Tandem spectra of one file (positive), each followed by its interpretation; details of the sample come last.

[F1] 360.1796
105.034 / 20 = C7H5O+
163.076 / 100 = C10H11O2+
343.154 / 11 = C20H23O5+ (NH3 lost)
ID: [M+NH4]+ of C20H22O5; a weak lead is Di(propylene glycol) dibenzoate, CC(COCC(C)OC(=O)c1ccccc1)OC(=O)c1ccccc1 or something close to it. RT 1.0 min.
Chance of each structure for C20H22O5 [M+NH4]+: 0.29 Di(propylene glycol) dibenzoate, CC(COCC(C)OC(=O)c1ccccc1)OC(=O)c1ccccc1; 0.10 2-(2-benzoyloxypropoxy)propyl benzoate, CC(COC(=O)c1ccccc1)OCC(C)OC(=O)c1ccccc1; 0.08 2-(1-benzoyloxypropan-2-yloxy)propyl benzoate, CC(COC(=O)c1ccccc1)OC(C)COC(=O)c1ccccc1; 0.07 3-(3-benzoyloxypropoxy)propyl benzoate, O=C(OCCCOCCCOC(=O)c1ccccc1)c1ccccc1; 0.46 not listed

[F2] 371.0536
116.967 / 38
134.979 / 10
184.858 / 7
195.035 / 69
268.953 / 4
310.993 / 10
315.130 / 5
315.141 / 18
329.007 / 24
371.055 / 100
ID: Reads as metal adduct ion. RT 1.0 min.

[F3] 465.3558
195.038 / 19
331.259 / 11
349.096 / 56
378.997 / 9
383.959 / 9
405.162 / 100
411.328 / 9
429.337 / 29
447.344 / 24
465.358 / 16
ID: Tentative composition C28H49O5+. This scan alone may not settle the call. Much of the strong signal is not assigned to this ion. RT 1.0 min.

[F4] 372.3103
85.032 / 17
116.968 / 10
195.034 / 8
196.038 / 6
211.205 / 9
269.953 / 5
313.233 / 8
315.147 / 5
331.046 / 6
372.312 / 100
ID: Tentative composition C21H42NO4+. RT 1.0 min.

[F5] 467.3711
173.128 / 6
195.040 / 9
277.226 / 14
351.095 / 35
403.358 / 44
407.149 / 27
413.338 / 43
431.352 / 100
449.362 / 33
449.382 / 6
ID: Precursor loses H2O to 449.362, 2 H2O to 431.352, CH2O2 + H2O to 403.358. Formula: undetermined. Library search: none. RT 1.0 min.

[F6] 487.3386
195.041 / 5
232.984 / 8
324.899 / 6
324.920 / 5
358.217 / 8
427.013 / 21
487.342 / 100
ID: Tentative composition C28H48NaO5+. Another ion of the same compound would help confirm this. RT 1.0 min.

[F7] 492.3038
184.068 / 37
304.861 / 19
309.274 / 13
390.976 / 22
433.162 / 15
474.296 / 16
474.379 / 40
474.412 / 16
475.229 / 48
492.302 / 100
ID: Precursor loses H2O to 474.296. Formula: undetermined. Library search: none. RT 1.0 min.

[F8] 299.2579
95.087 / 11
130.940 / 16
135.113 / 10
187.003 / 18
245.225 / 12
253.254 / 12 = C17H33O+ (CH2O2 lost)
263.236 / 15 = C18H31O+ (2 H2O lost)
281.249 / 100 = C18H33O2+ (H2O lost)
281.271 / 9
299.256 / 14 = C18H35O3+ (precursor)
ID: Composition C18H35O3+; not identified further. This scan alone may not settle the call. RT 1.0 min.
Chance of each structure for C18H34O3 [M+H]+: 0.17 10-Oxooctadecanoic acid, CCCCCCCCC(=O)CCCCCCCCC(=O)O; 0.09 12-Oxooctadecanoic acid, CCCCCCC(=O)CCCCCCCCCCC(=O)O; 0.04 9-Oxooctadecanoic acid, CCCCCCCCCC(=O)CCCCCCCC(=O)O; 0.03 11-Oxooctadecanoic acid, CCCCCCCC(=O)CCCCCCCCCC(=O)O; 0.67 not listed

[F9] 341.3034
152.060 / 6
214.951 / 27
228.089 / 35
263.237 / 23 = C18H31O+ (C3H10O2 lost)
281.248 / 100 = C18H33O2+ (C3H8O lost)
299.253 / 16
341.304 / 69 = C21H41O3+ (precursor)
ID: Tentative composition C21H41O3+. This scan alone may not settle the call. RT 1.0 min.
Chance of each structure for C21H40O3 [M+H]+: 0.07 propan-2-yl 8-(3-octyloxiran-2-yl)octanoate, CCCCCCCCC1OC1CCCCCCCC(=O)OC(C)C; 0.04 2,2-diethylhexanoyl 2,2-diethylheptanoate, CCCCCC(CC)(CC)C(=O)OC(=O)C(CC)(CC)CCCC; 0.89 not listed

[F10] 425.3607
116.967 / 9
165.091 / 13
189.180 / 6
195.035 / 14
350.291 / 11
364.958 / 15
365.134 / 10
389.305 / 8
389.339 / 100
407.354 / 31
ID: Tentative composition C26H49O4+. This scan alone may not settle the call. RT 1.1 min.

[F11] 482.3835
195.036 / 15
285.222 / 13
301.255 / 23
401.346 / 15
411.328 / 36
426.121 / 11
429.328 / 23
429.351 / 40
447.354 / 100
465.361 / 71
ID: Composition C28H52NO5+; not identified further. This scan alone may not settle the call. RT 1.1 min.

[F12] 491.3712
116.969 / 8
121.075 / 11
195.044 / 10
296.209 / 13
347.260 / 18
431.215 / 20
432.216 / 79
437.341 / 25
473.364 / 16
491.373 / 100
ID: Tentative composition C30H51O5+. This scan alone may not settle the call. RT 1.1 min.

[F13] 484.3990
265.221 / 9
317.243 / 10
333.277 / 10
349.271 / 10
403.357 / 95 = C27H47O2+ (CH7NO3 lost)
413.343 / 60 = C28H45O2+ (H9NO3 lost)
431.351 / 100 = C28H47O3+ (2 H2O + NH3 lost)
449.359 / 87
449.384 / 25
467.371 / 53
ID: C28H54NO5+; most likely C28H50O5 as [M+NH4]+. No structure assigned. This scan alone may not settle the call. RT 1.1 min.

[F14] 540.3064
104.111 / 8
481.234 / 98 = C23H39NaO7P+ (C3H9N lost)
540.304 / 100 = C26H48NNaO7P+ (precursor)
ID: C26H48NNaO7P+; most likely C26H48NO7P as [M+Na]+. No structure assigned. Likely class: Glycerophospholipids. RT 1.1 min.

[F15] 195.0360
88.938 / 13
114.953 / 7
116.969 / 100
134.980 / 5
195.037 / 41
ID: Reads as inorganic or metal-containing ion. RT 1.1 min.

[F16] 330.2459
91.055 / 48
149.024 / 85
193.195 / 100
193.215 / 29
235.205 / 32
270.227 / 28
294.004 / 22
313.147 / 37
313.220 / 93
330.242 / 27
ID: Precursor loses NH3 to 313.220, C2H4O2 to 270.227. Fragments with one fitting formula: 91.055 C7H7+. Formula: undetermined. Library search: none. RT 1.1 min.

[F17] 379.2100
71.088 / 12
149.023 / 100 = C8H5O3+
195.037 / 13
214.953 / 24
214.973 / 20
258.959 / 7
261.157 / 7
296.958 / 8
319.118 / 16
337.186 / 13
ID: C21H31O6+; most likely C21H30O6 as [M+H]+. No structure assigned. This scan alone may not settle the call. RT 1.1 min.

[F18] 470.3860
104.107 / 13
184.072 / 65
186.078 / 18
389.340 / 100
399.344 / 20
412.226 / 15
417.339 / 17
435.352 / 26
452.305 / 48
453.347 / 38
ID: Precursor loses H2O + NH3 to 435.352. Fragments with one fitting formula: 104.107 C5H14NO+. Formula: undetermined. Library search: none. RT 1.2 min.

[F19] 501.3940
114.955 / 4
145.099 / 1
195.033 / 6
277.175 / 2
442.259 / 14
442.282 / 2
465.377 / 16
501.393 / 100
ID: Tentative composition C32H53O4+. This scan alone may not settle the call. RT 1.2 min.

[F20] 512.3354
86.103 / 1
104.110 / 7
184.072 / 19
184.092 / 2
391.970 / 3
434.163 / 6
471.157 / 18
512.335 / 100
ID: Composition C24H51NO8P+; not identified further. This scan alone may not settle the call. RT 1.2 min.

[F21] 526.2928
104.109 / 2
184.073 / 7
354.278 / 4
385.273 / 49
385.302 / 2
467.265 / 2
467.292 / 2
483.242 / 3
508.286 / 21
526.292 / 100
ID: Composition C27H45NO7P+; not identified further. RT 1.3 min.

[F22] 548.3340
124.999 / 3 = C2H6O4P+
184.073 / 67 = C5H15NO4P+
487.221 / 5
505.234 / 8
548.334 / 100 = C27H51NO8P+ (precursor)
ID: C27H51NO8P+; most likely C27H50NO8P as [M+H]+. No structure assigned. RT 1.4 min.

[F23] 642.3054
104.110 / 3
343.195 / 10 = C24H25NO+•
479.189 / 8 = C31H27O5+
526.253 / 15 = C37H34O3+•
582.286 / 33 = C36H40NO6+ (C2H4O2 lost)
582.316 / 11
642.306 / 100 = C38H44NO8+ (precursor)
ID: [2M+NH4]+ of C19H20O4; a weak lead is Benzyl butyl phthalate, CCCCOC(=O)c1ccccc1C(=O)OCc1ccccc1 or something close to it. Another ion of the same compound would help confirm this. RT 1.4 min.

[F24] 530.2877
157.050 / 7 = C7H9O4+
269.229 / 9
389.269 / 100 = C24H37O4+
471.250 / 23 = C24H40O7P+ (C2H5NO lost)
530.289 / 66 = C26H45NO8P+ (precursor)
ID: Tentative composition C26H45NO8P+. RT 1.5 min.

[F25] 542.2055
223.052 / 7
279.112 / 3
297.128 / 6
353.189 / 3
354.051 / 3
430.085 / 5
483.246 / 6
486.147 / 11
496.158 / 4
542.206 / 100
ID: Precursor loses C4H8 to 486.147. Formula: undetermined. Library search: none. RT 1.5 min.

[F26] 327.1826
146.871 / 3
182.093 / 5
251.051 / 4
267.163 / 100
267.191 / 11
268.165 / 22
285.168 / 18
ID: Reads as metal adduct ion. RT 1.5 min.

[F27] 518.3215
86.098 / 2
146.982 / 12 = C2H5NaO4P+
313.273 / 16 = C19H37O3+
459.247 / 36 = C21H41NaO7P+ (C3H9N lost)
518.321 / 100 = C24H50NNaO7P+ (precursor)
ID: A weak lead: LPC 16:0, C24H50NO7P, [M+Na]+. RT 1.5 min.

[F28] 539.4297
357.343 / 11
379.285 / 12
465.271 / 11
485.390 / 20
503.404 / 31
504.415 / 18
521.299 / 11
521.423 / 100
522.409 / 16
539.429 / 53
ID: Tentative composition C32H59O6+. RT 1.6 min.

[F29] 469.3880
85.029 / 7 = C4H5O2+
161.136 / 7
167.143 / 11 = C11H19O+
291.232 / 17
333.275 / 7
367.358 / 21 = C24H47O2+
415.357 / 100 = C28H47O2+ (3 H2O lost)
433.368 / 89 = C28H49O3+ (2 H2O lost)
433.397 / 20
469.389 / 82 = C28H53O5+ (precursor)
ID: C28H53O5+; most likely C28H52O5 as [M+H]+. No structure assigned. RT 1.6 min.

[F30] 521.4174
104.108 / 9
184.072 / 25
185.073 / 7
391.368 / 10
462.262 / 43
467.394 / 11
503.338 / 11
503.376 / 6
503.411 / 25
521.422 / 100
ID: Fragments with one fitting formula: 104.108 C5H14NO+. Formula: undetermined. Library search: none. RT 1.6 min.

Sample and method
Source: Homo sapiens
Material: plasma
Method: QTOF positive mode
Project: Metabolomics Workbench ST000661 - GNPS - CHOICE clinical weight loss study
